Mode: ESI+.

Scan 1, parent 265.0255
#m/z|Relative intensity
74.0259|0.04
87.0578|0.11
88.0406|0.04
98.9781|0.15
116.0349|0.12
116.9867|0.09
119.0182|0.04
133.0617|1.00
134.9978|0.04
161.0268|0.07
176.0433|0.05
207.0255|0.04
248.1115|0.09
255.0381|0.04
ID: Reads as inorganic or metal-containing ion. A better scan would help confirm this. Elutes at 13 s.

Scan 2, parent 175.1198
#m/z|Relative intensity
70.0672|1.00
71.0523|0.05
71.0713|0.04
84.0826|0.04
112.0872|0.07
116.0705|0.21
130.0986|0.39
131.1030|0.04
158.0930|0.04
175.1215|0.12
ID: Likely Arginine, NC(N)=NCCCC(N)C(=O)O (C6H14N4O2, [M+H]+). Much of the strong signal is not assigned to this ion. Elutes at 14 s.

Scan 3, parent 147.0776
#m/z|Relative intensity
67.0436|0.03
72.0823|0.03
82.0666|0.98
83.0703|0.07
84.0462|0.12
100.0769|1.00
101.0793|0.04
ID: The ion is C5H11N2O3+. Elutes at 15 s.

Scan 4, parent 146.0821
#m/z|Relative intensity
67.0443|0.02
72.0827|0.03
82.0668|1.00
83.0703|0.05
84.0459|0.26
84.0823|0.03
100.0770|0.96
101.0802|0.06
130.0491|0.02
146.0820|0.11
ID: The ion is C6H12NO3+. Likely class: Carboxylic acids and derivatives. A better scan would help confirm this. Elutes at 17 s.
Peak assignments: 146.0820 C6H12NO3+ (precursor) | 100.0770 C5H10NO+ | 84.0459 C4H6NO+

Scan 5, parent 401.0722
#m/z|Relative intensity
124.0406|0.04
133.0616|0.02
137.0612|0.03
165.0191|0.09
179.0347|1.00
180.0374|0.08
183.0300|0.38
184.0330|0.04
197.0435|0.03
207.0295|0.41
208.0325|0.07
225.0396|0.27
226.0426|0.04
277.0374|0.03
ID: Ion formula probably C16H17O12+. Elutes at 25 s.
Peak assignments: 225.0396 C10H9O6+ | 207.0295 C10H7O5+ | 183.0300 C8H7O5+ | 179.0347 C9H7O4+ | 165.0191 C8H5O4+

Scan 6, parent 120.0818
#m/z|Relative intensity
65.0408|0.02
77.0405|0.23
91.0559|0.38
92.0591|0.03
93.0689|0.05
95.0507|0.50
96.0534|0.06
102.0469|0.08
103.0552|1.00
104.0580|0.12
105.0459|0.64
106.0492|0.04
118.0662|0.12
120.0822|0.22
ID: The ion is C8H10N+. A better scan would help confirm this. Elutes at 30 s.

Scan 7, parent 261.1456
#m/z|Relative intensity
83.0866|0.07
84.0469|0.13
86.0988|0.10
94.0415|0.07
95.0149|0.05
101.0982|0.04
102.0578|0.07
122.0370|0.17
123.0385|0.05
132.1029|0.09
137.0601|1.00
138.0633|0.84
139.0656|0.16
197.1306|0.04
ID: Ion C11H21N2O5+, likely [M+H]+ of C11H20N2O5; structure open. A better scan would help confirm this. Elutes at 44 s.
Ranked candidates for C11H20N2O5 [M+H]+: Glu-Leu, CC(C)CC(NC(=O)C(N)CCC(=O)O)C(=O)O: 0.07 | glutamylisoleucine, CCC(C)C(NC(=O)C(N)CCC(=O)O)C(=O)O: 0.04 | gamma-Glu-Ile, CCC(C)C(NC(=O)CCC(N)C(=O)O)C(=O)O: 0.04 | other: 0.85
Peak assignments: 197.1306 C10H17N2O2+ | 137.0601 C8H9O2+ | 132.1029 C6H14NO2+ | 122.0370 C7H6O2+• | 83.0866 C6H11+

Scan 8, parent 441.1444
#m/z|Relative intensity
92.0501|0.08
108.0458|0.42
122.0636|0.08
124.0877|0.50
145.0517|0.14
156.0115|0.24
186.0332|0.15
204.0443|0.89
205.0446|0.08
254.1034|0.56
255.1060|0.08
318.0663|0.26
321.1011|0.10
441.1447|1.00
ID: Likely Cc1cc(C)nc(NS(=O)(=O)c2ccc(NC3OC(CO)C(O)C(O)C3O)cc2)n1 (C18H24N4O7S, [M+H]+). Elutes at 64 s.
Ranked candidates for C18H24N4O7S [M+H]+: Cc1cc(C)nc(NS(=O)(=O)c2ccc(NC3OC(CO)C(O)C(O)C3O)cc2)n1: 0.76 | other: 0.24
Peak assignments: 441.1447 C18H25N4O7S+ (precursor) | 318.0663 C12H16NO7S+ | 254.1034 C12H16NO5+ | 205.0446 C10H9N2OS+ | 186.0332 C6H8N3O2S+ | 156.0115 C6H6NO2S+ | 145.0517 C7H5N4+ | 124.0877 C6H10N3+ | 122.0636 C4H12NOS+ | 108.0458 C6H6NO+ | 92.0501 C6H6N+

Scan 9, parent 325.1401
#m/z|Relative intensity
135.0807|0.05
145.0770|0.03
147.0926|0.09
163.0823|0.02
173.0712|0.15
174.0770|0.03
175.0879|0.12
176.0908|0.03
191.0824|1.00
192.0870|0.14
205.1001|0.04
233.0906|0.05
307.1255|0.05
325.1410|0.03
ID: Likely Quinoxalinedione + 2Methyl +, Cc1cc2[nH]c(=O)c(=O)n(CC(O)C(O)C(O)CO)c2cc1C (C15H20N2O6, [M+H]+). Likely class: Diazanaphthalenes. Elutes at 194 s.
Ranked candidates for C15H20N2O6 [M+H]+: Quinoxalinedione + 2Methyl +, Cc1cc2[nH]c(=O)c(=O)n(CC(O)C(O)C(O)CO)c2cc1C: 0.78 | Cc1cc2[nH]c(=O)c(=O)[nH]c2c(CC(O)C(O)C(O)CO)c1C: 0.05 | other: 0.17
Peak assignments: 325.1410 C15H21N2O6+ (precursor) | 191.0824 C10H11N2O2+ | 175.0879 C10H11N2O+ | 173.0712 C10H9N2O+ | 147.0926 C9H11N2+ | 135.0807 C9H11O+

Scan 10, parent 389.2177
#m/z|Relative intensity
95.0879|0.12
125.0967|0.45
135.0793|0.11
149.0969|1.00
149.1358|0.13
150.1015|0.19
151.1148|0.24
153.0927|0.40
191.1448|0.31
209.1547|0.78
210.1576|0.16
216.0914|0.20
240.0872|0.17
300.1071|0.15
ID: Neutral losses: C6H12O6 to 209.1547. Formula: undetermined. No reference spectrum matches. Elutes at 196 s.

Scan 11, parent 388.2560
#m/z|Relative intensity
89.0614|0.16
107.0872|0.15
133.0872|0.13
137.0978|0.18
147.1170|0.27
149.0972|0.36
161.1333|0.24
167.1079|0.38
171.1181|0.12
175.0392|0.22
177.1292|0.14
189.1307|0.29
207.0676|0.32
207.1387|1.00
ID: Likely Octaethylene glycol, OCCOCCOCCOCCOCCOCCOCCOCCO (C16H34O9, [M+NH4]+). A better scan would help confirm this. Elutes at 201 s.
Ranked candidates for C16H34O9 [M+NH4]+: Octaethylene glycol, OCCOCCOCCOCCOCCOCCOCCOCCO: 0.83 | other: 0.17
Peak assignments: 207.1387 C13H19O2+ | 177.1292 C12H17O+ | 171.1181 C13H15+ | 167.1079 C10H15O2+ | 161.1333 C12H17+ | 149.0972 C10H13O+ | 147.1170 C11H15+ | 137.0978 C9H13O+ | 133.0872 C6H13O3+ | 107.0872 C8H11+ | 89.0614 C4H9O2+

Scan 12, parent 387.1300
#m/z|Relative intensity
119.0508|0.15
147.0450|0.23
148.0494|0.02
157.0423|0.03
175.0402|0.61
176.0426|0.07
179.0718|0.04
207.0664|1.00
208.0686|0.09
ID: Likely Sinapoylhexoside, COc1cc(C=CC(=O)OC2OC(CO)C(O)C(O)C2O)cc(OC)c1O or a close isomer (C17H22O10, [M+H]+). Likely class: Cinnamic acids and derivatives. Elutes at 206 s.
Ranked candidates for C17H22O10 [M+H]+: COc1cc(C=CC(=O)OCC2OC(O)C(O)C(O)C2O)cc(OC)c1O: 0.11 | Sinapoylhexoside, COc1cc(C=CC(=O)OC2OC(CO)C(O)C(O)C2O)cc(OC)c1O: 0.10 | other: 0.79
Peak assignments: 207.0664 C11H11O4+ | 175.0402 C10H7O3+ | 147.0450 C9H7O2+ | 119.0508 C8H7O+

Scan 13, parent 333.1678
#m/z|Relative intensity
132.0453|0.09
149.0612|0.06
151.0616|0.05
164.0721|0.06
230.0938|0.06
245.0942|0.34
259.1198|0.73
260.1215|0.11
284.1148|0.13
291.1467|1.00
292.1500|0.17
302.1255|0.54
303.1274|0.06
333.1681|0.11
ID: Ion C15H21N6O3+, likely [M+H]+ of C15H20N6O3; structure open. Elutes at 217 s.
Peak assignments: 333.1681 C15H21N6O3+ (precursor) | 302.1255 C14H16N5O3+ | 291.1467 C14H19N4O3+ | 284.1148 C14H14N5O2+ | 259.1198 C13H15N4O2+ | 245.0942 C13H13N2O3+ | 230.0938 C12H12N3O2+ | 164.0721 C9H10NO2+ | 151.0616 C6H7N4O+ | 149.0612 C9H9O2+ | 132.0453 C8H6NO+

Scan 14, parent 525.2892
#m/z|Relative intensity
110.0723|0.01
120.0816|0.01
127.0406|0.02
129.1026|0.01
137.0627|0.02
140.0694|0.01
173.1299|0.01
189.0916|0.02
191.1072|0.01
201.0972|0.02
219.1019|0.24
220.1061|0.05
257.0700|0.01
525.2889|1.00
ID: Likely undecaethylene glycol, OCCOCCOCCOCCOCCOCCOCCOCCOCCOCCOCCO (C22H46O12, [M+Na]+). This ion alone may not settle the call. Elutes at 225 s.
Peak assignments: 525.2889 C22H46NaO12+ (precursor) | 191.1072 C12H15O2+ | 189.0916 C12H13O2+ | 127.0406 C6H7O3+

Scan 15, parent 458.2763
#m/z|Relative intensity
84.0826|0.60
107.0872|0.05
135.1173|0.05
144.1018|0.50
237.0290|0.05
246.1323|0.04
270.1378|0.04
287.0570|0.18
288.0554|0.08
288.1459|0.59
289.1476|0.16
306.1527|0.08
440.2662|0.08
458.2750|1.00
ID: Neutral losses: H2O to 440.2662. By mass alone: 135.1173 C10H15+, 107.0872 C8H11+. Formula: undetermined. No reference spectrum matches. Elutes at 240 s.

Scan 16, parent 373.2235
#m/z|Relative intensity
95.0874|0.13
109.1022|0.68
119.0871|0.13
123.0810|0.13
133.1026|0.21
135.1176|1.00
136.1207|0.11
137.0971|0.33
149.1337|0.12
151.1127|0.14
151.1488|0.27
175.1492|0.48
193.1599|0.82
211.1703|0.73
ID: Ion C19H33O7+, likely [M+H]+ of C19H32O7; structure open. Elutes at 245 s.
Ranked candidates for C19H32O7 [M+H]+: CC1=CC(=O)CC(C)(C)C1CCC(C)OC1OC(CO)C(O)C(O)C1O: 0.12 | other: 0.88
Peak assignments: 211.1703 C13H23O2+ | 193.1599 C13H21O+ | 175.1492 C13H19+ | 151.1488 C11H19+ | 151.1127 C10H15O+ | 149.1337 C11H17+ | 137.0971 C9H13O+ | 135.1176 C10H15+ | 133.1026 C10H13+ | 123.0810 C8H11O+ | 119.0871 C9H11+ | 109.1022 C8H13+

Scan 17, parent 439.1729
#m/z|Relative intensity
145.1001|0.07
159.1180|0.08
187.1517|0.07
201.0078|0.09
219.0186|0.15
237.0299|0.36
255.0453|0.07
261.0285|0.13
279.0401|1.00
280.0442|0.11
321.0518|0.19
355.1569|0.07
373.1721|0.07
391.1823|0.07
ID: By mass alone: 159.1180 C12H15+. Formula: undetermined. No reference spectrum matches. Elutes at 251 s.

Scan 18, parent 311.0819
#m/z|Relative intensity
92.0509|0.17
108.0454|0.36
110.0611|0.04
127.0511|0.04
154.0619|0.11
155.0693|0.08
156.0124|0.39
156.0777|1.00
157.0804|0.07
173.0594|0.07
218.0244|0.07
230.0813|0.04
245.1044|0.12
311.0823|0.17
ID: Likely Sulfadimethoxine, COc1cc(NS(=O)(=O)c2ccc(N)cc2)nc(OC)n1 (C12H14N4O4S, [M+H]+). Likely class: Benzene and substituted derivatives. Elutes at 263 s.
Ranked candidates for C12H14N4O4S [M+H]+: Sulfadimethoxine, COc1cc(NS(=O)(=O)c2ccc(N)cc2)nc(OC)n1: 0.79 | sulphamoprine, COc1cc(OC)nc(NS(=O)(=O)c2ccc(N)cc2)n1: 0.09 | Sulfadoxine, COc1ncnc(NS(=O)(=O)c2ccc(N)cc2)c1OC: 0.05 | other: 0.07
Peak assignments: 311.0823 C12H15N4O4S+ (precursor) | 245.1044 C12H13N4O2+ | 218.0244 C6H8N3O4S+ | 156.0777 C6H10N3O2+ | 156.0124 C6H6NO2S+ | 154.0619 C6H8N3O2+ | 108.0454 C6H6NO+ | 92.0509 C6H6N+

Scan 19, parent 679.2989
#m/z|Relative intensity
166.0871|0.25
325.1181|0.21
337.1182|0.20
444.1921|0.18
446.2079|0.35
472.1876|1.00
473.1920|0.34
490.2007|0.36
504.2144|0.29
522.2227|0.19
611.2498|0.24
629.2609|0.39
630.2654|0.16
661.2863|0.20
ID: [M+H]+ of C35H42N4O10; best candidate, uncertain: Hv-NCC-1, COC(=O)C1C(=O)c2c([nH]c(Cc3[nH]c(C=O)c(C)c3CCO)c2C)C1c1[nH]c(CC2NC(=O)C(C(O)CO)=C2C)c(C)c1CCC(=O)O. Elutes at 269 s.
Ranked candidates for C35H42N4O10 [M+H]+: Hv-NCC-1, COC(=O)C1C(=O)c2c([nH]c(Cc3[nH]c(C=O)c(C)c3CCO)c2C)C1c1[nH]c(CC2NC(=O)C(C(O)CO)=C2C)c(C)c1CCC(=O)O: 0.64 | other: 0.36
Peak assignments: 629.2609 C34H37N4O8+ | 611.2498 C31H37N3O10+• | 522.2227 C25H34N2O10+• | 504.2144 C28H30N3O6+ | 490.2007 C27H28N3O6+ | 166.0871 C9H12NO2+

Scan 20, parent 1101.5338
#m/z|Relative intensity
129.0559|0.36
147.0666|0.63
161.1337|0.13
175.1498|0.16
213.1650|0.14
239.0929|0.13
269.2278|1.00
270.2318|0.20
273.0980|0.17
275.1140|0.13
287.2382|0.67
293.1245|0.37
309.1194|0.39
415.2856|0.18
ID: Tentatively C=CC(C)(CCC=C(CO)CCC=C(C)CCC=C(C)COC1OC(COC2OC(C)C(O)C(O)C2O)C(OC2OC(C)C(O)C(O)C2O)C(O)C1O)OC1OC(CO)C(OC2OC(CO)C(O)C(O)C2O)C(O)C1O or a related isomer (C50H84O26, [M+H]+). Likely class: Prenol lipids. Elutes at 277 s.
Ranked candidates for C50H84O26 [M+H]+: C=CC(C)(CCC=C(CO)CCC=C(C)CCC=C(C)COC1OC(COC2OC(C)C(O)C(O)C2O)C(OC2OC(C)C(O)C(O)C2O)C(O)C1O)OC1OC(CO)C(OC2OC(CO)C(O)C(O)C2O)C(O)C1O: 0.08 | C=CC(C)(CCC=C(C)CCC=C(C)C(O)CC=C(C)COC1OC(COC2OC(C)C(O)C(O)C2O)C(OC2OC(C)C(O)C(O)C2O)C(O)C1O)OC1OC(CO)C(O)C(O)C1OC1OC(CO)C(O)C(O)C1O: 0.06 | Capsianoside III, C=CC(C)(CCC=C(C)CCC=C(C)CCC=C(C)COC1OC(CO)C(O)C(O)C1OC1OC(COC2OC(C)C(O)C(O)C2O)C(O)C(O)C1O)OC1OC(CO)C(O)C(O)C1OC1OC(CO)C(O)C(O)C1O: 0.03 | other: 0.83
Peak assignments: 415.2856 C26H39O4+ | 309.1194 C12H21O9+ | 293.1245 C12H21O8+ | 287.2382 C20H31O+ | 275.1140 C12H19O7+ | 273.0980 C12H17O7+ | 269.2278 C20H29+ | 239.0929 C12H15O5+ | 213.1650 C16H21+ | 175.1498 C13H19+ | 161.1337 C12H17+ | 147.0666 C6H11O4+ | 129.0559 C6H9O3+

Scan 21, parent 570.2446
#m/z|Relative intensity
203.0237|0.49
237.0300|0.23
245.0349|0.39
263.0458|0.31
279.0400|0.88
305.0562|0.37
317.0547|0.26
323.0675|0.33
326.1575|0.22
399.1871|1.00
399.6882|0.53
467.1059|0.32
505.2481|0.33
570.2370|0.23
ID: Formula: undetermined. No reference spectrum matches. Elutes at 278 s.

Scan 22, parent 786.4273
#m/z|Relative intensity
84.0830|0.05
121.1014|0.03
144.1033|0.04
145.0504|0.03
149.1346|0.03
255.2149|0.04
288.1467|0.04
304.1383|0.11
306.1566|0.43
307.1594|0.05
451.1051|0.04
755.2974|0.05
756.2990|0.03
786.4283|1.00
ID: By mass alone: 144.1033 C7H14NO2+, 121.1014 C9H13+. Formula: undetermined. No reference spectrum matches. Elutes at 280 s.

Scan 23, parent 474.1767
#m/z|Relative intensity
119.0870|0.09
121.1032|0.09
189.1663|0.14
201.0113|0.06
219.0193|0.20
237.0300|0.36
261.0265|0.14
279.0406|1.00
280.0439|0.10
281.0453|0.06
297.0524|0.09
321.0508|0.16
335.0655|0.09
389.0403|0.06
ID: By mass alone: 119.0870 C9H11+. Formula: undetermined. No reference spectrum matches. Elutes at 292 s.

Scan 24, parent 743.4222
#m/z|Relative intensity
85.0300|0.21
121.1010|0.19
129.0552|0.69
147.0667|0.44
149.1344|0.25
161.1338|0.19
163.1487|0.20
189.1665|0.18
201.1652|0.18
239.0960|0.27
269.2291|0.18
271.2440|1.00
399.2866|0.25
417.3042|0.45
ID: Ion C38H63O14+, likely [M+H]+ of C38H62O14; structure open. Elutes at 294 s.
Peak assignments: 417.3042 C26H41O4+ | 271.2440 C20H31+ | 269.2291 C20H29+ | 201.1652 C15H21+ | 163.1487 C12H19+ | 161.1338 C12H17+ | 149.1344 C11H17+ | 147.0667 C6H11O4+ | 129.0552 C6H9O3+ | 121.1010 C9H13+ | 85.0300 C4H5O2+

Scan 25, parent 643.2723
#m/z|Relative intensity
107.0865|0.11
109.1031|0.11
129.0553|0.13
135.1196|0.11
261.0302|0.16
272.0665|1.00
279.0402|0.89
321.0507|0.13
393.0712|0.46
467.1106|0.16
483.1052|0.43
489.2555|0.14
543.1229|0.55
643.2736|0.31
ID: By mass alone: 107.0865 C8H11+. Formula: undetermined. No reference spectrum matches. Elutes at 295 s.

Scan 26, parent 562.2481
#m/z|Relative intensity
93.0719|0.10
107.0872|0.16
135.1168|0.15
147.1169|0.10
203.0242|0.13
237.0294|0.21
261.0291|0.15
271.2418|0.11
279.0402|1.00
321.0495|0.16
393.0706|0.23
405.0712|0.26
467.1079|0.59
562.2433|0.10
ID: By mass alone: 107.0872 C8H11+. Formula: undetermined. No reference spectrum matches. Elutes at 307 s.

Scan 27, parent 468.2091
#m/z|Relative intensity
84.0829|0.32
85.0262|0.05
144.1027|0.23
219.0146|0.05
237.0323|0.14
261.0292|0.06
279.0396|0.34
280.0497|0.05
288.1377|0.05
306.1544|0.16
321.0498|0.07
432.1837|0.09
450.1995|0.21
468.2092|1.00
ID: Neutral losses: H2O to 450.1995, C6H10O5 to 306.1544, C12H20O10 to 144.1027. Formula: undetermined. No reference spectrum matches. Elutes at 318 s.

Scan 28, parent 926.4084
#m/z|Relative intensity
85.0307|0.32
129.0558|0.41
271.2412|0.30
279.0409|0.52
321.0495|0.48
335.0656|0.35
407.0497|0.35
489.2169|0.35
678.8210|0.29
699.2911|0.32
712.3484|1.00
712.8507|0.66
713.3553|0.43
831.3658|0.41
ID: By mass alone: 129.0558 C6H9O3+. Formula: undetermined. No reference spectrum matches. Elutes at 350 s.

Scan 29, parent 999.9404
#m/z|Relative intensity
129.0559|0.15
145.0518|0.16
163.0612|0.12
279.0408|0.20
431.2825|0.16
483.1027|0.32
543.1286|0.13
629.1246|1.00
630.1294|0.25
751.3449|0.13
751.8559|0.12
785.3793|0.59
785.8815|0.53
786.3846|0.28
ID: By mass alone: 129.0559 C6H9O3+. Formula: undetermined. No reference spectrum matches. Elutes at 356 s.

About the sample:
Source given for the study: food metagenome
Acquired on: maXis
Method: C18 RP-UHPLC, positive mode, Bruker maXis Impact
Setting: food
Material: bell pepper, orange
Food type: Pepper_sweet_red_raw
Extract: ethanol
Title: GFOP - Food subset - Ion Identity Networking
